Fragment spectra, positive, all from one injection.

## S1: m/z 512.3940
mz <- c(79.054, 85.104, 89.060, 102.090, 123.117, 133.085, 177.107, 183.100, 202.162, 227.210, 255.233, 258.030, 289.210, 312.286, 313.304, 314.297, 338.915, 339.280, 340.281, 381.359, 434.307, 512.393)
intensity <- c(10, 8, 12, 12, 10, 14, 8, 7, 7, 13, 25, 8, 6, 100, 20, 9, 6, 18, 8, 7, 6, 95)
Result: Ion formula probably C29H54NO6+. tR 6.2 min.

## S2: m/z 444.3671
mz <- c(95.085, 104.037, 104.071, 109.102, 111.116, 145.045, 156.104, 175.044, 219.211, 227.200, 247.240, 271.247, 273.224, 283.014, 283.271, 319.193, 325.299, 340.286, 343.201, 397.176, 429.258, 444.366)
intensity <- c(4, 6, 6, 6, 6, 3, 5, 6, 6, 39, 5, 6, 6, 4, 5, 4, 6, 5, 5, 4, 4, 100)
assignment <- c("C7H11+", NA, "C4H10NO2+", "C8H13+", "C8H15+", NA, NA, NA, "C16H27+", "C14H27O2+", NA, NA, NA, NA, NA, NA, NA, "C20H38NO3+", NA, NA, NA, "C25H50NO5+ precursor")
Result: Ion formula probably C25H50NO5+. Confidence 0.60. tR 6.2 min.

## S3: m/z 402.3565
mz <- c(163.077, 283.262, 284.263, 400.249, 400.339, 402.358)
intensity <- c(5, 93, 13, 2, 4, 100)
assignment <- c(NA, "C18H35O2+", NA, NA, NA, "C23H48NO4+ precursor")
Result: Ion formula probably C23H48NO4+. Confidence 0.67. tR 6.2 min.
Chance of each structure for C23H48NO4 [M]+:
46% 2-hexadecanoyloxyethyl-bis(2-hydroxyethyl)-methylazanium, CCCCCCCCCCCCCCCC(=O)OCC[N+](C)(CCO)CCO
54% not listed

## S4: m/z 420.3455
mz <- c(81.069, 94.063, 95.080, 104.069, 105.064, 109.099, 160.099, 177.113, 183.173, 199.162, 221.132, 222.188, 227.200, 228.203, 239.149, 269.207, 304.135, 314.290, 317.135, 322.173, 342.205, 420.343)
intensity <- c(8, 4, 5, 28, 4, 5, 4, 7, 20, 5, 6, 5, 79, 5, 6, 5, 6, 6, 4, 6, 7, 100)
assignment <- c("C6H9+", NA, NA, "C4H10NO2+", NA, NA, NA, NA, "C12H23O+", NA, "C17H17+", NA, "C14H27O2+", NA, NA, NA, NA, NA, NA, NA, NA, "C26H46NO3+ precursor")
Result: Ion formula probably C26H46NO3+. Confidence 0.84. tR 6.2 min.

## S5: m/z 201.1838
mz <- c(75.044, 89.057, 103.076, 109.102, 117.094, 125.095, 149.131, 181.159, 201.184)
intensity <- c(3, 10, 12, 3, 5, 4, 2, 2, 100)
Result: Ion formula C12H25O2+; adduct and structure open. This scan alone may not settle the call. tR 6.3 min.

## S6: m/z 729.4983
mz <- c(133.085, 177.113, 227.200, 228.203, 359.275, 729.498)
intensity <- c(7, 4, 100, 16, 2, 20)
assignment <- c("C6H13O3+", "C8H17O4+", "C14H27O2+", NA, NA, "C36H73O14+ precursor")
Result: [M+H]+ of C36H72O14; probably CCCCCCCCCCCC(=O)OCCOCCOCCOCCOCCOCCOCCOCCOCCOCCOCCOCCO or a near isomer. Class: Fatty Acyls. Confidence 0.74. tR 6.3 min.
Chance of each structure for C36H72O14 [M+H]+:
74% CCCCCCCCCCCC(=O)OCCOCCOCCOCCOCCOCCOCCOCCOCCOCCOCCOCCO
26% not listed

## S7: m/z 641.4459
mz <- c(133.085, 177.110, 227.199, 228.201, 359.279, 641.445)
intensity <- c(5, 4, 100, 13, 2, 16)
assignment <- c("C6H13O3+", NA, "C14H27O2+", NA, NA, "C32H65O12+ precursor")
Result: [M+H]+ of C32H64O12; probably CCCCCCCCCCCC(=O)OCCOCCOCCOCCOCCOCCOCCOCCOCCOCCO or a near isomer. Class: Fatty Acyls. Confidence 0.78. tR 6.4 min.
Chance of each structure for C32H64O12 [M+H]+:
78% CCCCCCCCCCCC(=O)OCCOCCOCCOCCOCCOCCOCCOCCOCCOCCO
22% not listed

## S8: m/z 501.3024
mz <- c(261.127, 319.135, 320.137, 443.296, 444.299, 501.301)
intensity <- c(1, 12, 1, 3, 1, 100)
assignment <- c(NA, "C12H24NaO8+", NA, "C22H44NaO7+", NA, "C24H46NaO9+ precursor")
Result: [M+Na]+ of C24H46O9; probably CCCCCCCCCCCC(=O)OCCOCCOCCOCCOCCOCC(=O)O or a near isomer. Class: Carboxylic acids and derivatives. Confidence 0.74. tR 6.4 min.
Chance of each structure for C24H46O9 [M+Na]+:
74% CCCCCCCCCCCC(=O)OCCOCCOCCOCCOCCOCC(=O)O
26% not listed

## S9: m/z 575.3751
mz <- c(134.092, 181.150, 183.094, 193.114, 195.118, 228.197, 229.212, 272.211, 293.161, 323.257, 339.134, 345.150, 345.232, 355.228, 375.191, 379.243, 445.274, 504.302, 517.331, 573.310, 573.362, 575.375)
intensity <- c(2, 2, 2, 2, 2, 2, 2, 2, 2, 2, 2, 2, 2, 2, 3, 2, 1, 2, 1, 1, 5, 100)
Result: Ion formula C28H56NaO10+; adduct and structure open. This ion alone may not settle the call. tR 6.4 min.

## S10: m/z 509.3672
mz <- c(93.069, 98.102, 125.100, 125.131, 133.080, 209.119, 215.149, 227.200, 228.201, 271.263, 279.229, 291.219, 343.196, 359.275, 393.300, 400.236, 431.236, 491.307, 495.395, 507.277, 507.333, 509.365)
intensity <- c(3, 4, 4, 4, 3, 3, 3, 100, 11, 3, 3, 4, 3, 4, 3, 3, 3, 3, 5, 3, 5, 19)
assignment <- c(NA, NA, NA, "C9H17+", NA, NA, NA, "C14H27O2+", NA, NA, NA, NA, NA, NA, NA, NA, NA, NA, NA, NA, NA, "C26H53O9+ precursor")
Result: Ion formula probably C26H53O9+. This scan alone may not settle the call. Confidence 0.72. tR 6.4 min.
Chance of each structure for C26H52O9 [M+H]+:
29% CCCCCCCCCCCC(=O)OCCOCCOCCOCCOCCOCCOCCO
71% not listed

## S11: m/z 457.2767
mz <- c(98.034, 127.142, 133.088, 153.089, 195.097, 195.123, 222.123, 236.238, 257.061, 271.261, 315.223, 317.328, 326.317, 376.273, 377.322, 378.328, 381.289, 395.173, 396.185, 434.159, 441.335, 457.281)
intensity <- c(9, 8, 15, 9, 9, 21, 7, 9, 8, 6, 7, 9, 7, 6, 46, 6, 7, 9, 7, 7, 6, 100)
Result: Ion formula probably C22H42NaO8+. This scan alone may not settle the call. tR 6.4 min.

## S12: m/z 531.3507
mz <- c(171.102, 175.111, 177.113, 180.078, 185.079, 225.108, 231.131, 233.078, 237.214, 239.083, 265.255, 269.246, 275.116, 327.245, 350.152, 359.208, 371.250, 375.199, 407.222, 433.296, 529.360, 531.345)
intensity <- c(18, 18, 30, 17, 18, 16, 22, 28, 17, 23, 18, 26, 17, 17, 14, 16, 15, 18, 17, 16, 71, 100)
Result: Ion formula probably C26H52NaO9+. This ion alone may not settle the call. tR 6.4 min.

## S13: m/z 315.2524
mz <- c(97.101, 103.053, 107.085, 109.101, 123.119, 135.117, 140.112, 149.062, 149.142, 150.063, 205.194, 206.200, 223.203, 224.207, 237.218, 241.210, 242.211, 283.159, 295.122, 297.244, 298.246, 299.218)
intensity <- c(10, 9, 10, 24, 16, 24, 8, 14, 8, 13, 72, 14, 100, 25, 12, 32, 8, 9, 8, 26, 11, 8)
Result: Ion formula C18H35O4+; adduct and structure open. This scan alone may not settle the call. Much of the strong signal is not assigned to this ion. tR 6.4 min.

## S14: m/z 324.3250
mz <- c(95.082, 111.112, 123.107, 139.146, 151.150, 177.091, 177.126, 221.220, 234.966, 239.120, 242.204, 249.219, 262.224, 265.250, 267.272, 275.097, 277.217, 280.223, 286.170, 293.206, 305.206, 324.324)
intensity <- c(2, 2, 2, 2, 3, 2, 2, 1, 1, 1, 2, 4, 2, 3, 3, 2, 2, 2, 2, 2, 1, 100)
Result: Ion formula probably C21H42NO+. This scan alone may not settle the call. tR 6.4 min.

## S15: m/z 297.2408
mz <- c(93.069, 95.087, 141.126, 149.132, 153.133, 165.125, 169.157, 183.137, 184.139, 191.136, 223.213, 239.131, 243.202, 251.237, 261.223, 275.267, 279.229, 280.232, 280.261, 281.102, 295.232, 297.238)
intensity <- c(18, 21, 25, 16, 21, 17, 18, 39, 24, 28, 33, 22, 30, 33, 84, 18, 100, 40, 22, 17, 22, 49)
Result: Ion C18H33O3+, likely [M+H]+ of C18H32O3; structure open. tR 6.4 min.

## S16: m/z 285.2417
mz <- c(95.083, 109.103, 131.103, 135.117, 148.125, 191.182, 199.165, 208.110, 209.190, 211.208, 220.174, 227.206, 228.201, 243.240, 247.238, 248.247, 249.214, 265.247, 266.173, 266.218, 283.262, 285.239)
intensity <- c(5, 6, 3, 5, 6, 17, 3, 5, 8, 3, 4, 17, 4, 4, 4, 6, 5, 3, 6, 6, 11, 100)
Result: No formula scored well. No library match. tR 6.4 min.

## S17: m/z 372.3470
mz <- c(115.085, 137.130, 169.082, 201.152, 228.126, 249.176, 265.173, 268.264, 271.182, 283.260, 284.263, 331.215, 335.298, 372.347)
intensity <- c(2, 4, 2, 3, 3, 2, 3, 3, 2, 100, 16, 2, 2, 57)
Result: Ion formula probably C22H46NO3+. This scan alone may not settle the call. Much of the strong signal is not assigned to this ion. tR 6.5 min.

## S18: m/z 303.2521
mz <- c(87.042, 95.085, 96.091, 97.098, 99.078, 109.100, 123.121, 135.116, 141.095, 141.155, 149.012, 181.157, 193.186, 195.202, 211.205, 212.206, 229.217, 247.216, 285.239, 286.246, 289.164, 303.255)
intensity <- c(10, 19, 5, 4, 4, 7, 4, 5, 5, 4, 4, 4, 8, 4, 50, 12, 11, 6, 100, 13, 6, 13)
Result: Ion formula C17H35O4+; adduct and structure open. This scan alone may not settle the call. tR 6.5 min.

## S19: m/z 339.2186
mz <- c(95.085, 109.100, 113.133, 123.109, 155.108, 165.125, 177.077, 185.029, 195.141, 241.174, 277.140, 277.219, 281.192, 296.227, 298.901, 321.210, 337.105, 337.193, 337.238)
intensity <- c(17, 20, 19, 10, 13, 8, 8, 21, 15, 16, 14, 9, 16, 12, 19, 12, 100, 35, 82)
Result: Ion formula probably C16H35O5S+. This scan alone may not settle the call. Much of the strong signal is not assigned to this ion. tR 6.5 min.

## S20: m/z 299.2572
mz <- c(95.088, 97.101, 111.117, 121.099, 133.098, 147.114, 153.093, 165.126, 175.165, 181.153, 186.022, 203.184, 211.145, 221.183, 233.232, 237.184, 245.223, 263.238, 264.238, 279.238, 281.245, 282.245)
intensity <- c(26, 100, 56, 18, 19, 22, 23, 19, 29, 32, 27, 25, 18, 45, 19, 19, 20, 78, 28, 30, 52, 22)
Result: Ion formula C18H35O3+; adduct and structure open. Much of the strong signal is not assigned to this ion. tR 6.5 min.

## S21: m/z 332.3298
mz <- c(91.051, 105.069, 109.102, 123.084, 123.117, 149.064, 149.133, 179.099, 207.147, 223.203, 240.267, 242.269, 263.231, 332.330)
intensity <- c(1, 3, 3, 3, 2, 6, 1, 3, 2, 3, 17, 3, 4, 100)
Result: [M]+ of C23H42N: Benzyl-dimethyl-tetradecylammonium, CCCCCCCCCCCCCC[N+](C)(C)Cc1ccccc1, or an isomer much like it. tR 6.5 min.

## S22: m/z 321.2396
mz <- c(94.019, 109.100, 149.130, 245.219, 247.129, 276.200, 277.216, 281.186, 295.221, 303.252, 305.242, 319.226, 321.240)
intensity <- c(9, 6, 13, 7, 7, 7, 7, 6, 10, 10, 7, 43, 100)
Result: Ion formula probably C20H33O3+. This scan alone may not settle the call. tR 6.5 min.

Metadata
Species: Homo sapiens
MS platform: maXis
Preparation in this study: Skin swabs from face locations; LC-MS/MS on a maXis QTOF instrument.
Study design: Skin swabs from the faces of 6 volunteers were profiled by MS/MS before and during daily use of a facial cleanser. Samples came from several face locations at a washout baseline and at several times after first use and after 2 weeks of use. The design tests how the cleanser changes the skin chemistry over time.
This injection: treatment: Colgate facial cleanser; material: facial skin swab; time: day 1, 4 hours after first use
Title: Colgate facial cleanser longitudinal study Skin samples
